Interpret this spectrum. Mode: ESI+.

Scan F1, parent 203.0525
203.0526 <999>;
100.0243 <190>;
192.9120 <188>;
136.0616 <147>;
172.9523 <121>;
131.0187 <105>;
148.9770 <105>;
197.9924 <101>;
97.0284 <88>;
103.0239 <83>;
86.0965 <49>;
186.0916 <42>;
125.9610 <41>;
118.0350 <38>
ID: Low-mass fragments fit 136.0616 C5H6N5+. Commonly read as 136.0616 (protonated adenine), though other structures fit. tR 227 s.

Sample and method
Organism or sample type: Solanum lycopersicum
MS platform: Q Exactive
Method: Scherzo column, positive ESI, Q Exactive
Material: Stem
Extract: methanol-water (1:1)
Title: Tomato Endophyte Positive Mode
Tags: Tomato, Endophyte
